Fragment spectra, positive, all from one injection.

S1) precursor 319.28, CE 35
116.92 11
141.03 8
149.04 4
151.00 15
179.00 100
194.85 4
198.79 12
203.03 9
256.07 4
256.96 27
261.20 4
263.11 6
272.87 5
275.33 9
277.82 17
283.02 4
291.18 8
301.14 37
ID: Ion formula probably C18H39O4+. This spectrum alone may not be enough to confirm it. Elutes at 2165 s.

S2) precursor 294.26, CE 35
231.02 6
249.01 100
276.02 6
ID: Ion formula probably C15H36NO4+. This spectrum alone may not be enough to confirm it. Elutes at 2172 s.

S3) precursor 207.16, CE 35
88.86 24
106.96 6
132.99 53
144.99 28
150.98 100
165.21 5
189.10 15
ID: Ion formula probably C10H23O4+. This spectrum alone may not be enough to confirm it. Elutes at 2151 s.

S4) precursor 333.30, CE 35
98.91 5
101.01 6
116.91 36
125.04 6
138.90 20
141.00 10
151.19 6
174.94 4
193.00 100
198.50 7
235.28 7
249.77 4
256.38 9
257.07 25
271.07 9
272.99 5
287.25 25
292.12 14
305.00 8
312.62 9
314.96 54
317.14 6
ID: Ion formula probably C19H41O4+. This spectrum alone may not be enough to confirm it. Elutes at 2189 s.

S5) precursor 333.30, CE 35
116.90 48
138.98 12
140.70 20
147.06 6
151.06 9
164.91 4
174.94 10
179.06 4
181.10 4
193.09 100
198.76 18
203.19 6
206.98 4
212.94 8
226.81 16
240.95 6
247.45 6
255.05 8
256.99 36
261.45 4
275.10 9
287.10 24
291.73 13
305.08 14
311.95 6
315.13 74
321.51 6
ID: Ion formula probably C19H41O4+. This spectrum alone may not be enough to confirm it. Elutes at 2213 s.

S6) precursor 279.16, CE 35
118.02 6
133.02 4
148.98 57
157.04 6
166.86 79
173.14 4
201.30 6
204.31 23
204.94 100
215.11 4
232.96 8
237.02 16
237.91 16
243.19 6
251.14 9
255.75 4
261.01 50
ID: Ion formula probably C16H23O4+. This spectrum alone may not be enough to confirm it. Elutes at 2223 s.

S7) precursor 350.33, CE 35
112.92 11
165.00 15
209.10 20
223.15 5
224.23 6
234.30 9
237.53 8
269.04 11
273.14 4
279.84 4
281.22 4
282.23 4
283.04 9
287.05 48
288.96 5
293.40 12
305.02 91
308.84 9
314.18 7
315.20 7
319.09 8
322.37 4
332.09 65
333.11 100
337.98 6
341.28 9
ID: Ion formula probably C19H44NO4+. This spectrum alone may not be enough to confirm it. Elutes at 2173 s.

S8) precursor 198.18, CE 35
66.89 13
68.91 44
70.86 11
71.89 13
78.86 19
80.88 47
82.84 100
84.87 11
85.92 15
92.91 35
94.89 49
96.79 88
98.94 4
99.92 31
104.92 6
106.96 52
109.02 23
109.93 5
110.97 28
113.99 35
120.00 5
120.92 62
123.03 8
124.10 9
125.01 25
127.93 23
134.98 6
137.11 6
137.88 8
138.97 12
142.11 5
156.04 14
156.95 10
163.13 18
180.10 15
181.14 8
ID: Ion formula probably C12H24NO+. This spectrum alone may not be enough to confirm it. Elutes at 2210 s.

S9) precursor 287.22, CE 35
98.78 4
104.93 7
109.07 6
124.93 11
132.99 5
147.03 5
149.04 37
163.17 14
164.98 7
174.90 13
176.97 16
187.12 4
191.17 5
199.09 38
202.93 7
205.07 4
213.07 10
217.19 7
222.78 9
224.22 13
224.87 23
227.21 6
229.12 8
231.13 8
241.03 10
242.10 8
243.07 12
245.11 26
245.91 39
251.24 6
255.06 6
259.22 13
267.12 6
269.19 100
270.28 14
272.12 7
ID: Ion formula probably C16H31O4+. This spectrum alone may not be enough to confirm it. Elutes at 2181 s.

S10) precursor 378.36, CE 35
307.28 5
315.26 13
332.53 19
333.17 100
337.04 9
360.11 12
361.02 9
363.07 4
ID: Ion formula probably C21H48NO4+. This spectrum alone may not be enough to confirm it. Elutes at 2216 s.

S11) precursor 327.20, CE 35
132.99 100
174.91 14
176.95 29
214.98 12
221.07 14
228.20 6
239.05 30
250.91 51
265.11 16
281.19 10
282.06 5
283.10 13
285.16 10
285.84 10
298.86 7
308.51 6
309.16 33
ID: Ion formula probably C14H31O8+. This spectrum alone may not be enough to confirm it. The spectrum may be mixed. Elutes at 2168 s.

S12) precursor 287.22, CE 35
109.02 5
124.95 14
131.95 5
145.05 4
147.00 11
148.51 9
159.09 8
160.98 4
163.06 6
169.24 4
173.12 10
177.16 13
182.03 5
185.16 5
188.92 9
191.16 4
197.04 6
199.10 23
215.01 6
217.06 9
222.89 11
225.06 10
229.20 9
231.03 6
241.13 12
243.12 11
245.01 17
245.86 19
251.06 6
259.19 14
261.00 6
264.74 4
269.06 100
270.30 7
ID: Ion formula probably C16H31O4+. This spectrum alone may not be enough to confirm it. Elutes at 2129 s.

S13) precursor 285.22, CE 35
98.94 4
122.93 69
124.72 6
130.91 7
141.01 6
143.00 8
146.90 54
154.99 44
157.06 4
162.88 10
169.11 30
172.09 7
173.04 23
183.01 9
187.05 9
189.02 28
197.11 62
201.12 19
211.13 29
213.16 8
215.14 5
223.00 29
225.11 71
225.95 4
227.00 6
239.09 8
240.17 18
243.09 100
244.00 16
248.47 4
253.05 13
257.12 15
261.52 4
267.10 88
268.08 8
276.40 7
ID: Ion formula probably C20H29O+. This spectrum alone may not be enough to confirm it. Elutes at 2205 s.

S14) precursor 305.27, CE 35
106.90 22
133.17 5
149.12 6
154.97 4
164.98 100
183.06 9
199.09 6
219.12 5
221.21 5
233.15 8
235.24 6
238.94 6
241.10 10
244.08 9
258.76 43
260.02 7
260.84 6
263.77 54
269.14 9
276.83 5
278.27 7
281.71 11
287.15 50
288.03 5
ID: Ion formula probably C17H37O4+. This spectrum alone may not be enough to confirm it. Elutes at 2230 s.

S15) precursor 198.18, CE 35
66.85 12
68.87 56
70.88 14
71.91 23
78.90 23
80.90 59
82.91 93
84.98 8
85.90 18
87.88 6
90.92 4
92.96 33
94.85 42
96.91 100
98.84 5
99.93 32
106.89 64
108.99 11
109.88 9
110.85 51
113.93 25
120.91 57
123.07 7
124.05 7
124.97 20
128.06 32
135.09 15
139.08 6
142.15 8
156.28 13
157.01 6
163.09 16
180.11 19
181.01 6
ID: Ion formula probably C12H24NO+. This spectrum alone may not be enough to confirm it. The spectrum may be mixed. Elutes at 2130 s.

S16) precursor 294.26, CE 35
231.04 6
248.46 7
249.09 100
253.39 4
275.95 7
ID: Ion formula probably C15H36NO4+. This spectrum alone may not be enough to confirm it. Elutes at 2227 s.

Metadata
MS platform: LTQ-FT (Thermo Fisher Scientific)
Sample: a blank or control run
Data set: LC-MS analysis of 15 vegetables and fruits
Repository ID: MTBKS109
